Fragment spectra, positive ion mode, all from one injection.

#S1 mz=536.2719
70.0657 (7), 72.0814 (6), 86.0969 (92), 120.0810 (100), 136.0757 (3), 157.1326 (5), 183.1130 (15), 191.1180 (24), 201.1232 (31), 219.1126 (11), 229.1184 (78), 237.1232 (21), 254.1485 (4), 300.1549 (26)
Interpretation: Peaks explained: 229.1184 C10H17N2O4+, 120.0810 C8H10N+, 86.0969 C5H12N+. Ion formula probably C25H38N5O8+. (p = 0.75). Retention time: 260 s.

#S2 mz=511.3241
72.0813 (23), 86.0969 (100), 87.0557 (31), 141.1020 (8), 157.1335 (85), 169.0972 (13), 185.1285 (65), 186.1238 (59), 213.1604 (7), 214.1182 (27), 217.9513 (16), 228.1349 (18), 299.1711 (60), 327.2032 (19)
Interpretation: By mass alone: 157.1335 C8H17N2O+, 87.0557 C3H7N2O+, 86.0969 C5H12N+. Retention time: 261 s.

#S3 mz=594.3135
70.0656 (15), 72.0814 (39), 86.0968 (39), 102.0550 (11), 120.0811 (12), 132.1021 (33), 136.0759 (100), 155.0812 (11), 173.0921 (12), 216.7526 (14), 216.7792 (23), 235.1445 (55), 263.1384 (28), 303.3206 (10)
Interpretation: Fragment formulas: 235.1445 C13H19N2O2+, 136.0759 C8H10NO+, 132.1021 C6H14NO2+, 86.0968 C5H12N+, 72.0814 C4H10N+, 70.0656 C4H8N+. Ion formula probably C28H44N5O9+. (p = 0.75). Retention time: 262 s.
Candidates for C28H43N5O9 [M+H]+, with the chance of each: CCC(C)C(NC(=O)C(C)NC(=O)C(CCC(=O)O)NC(=O)C(NC(=O)C(N)Cc1ccc(O)cc1)C(C)C)C(=O)O (in silico), p=8% | CC(C)CC(N)C(=O)NC(C(=O)NC(CCC(=O)O)C(=O)NC(C)C(=O)NC(Cc1ccc(O)cc1)C(=O)O)C(C)C, p=5% | not listed, p=87%

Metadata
Sample origin: Tolypothrix tenuis SAG 94.79
MS platform: Q Exactive HF
Study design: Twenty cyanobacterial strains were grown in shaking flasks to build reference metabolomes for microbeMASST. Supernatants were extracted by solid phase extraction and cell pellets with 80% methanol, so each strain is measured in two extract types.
Extract: solid phase extraction
Setting: shaking flask culture
Material: culture supernatant
Dataset: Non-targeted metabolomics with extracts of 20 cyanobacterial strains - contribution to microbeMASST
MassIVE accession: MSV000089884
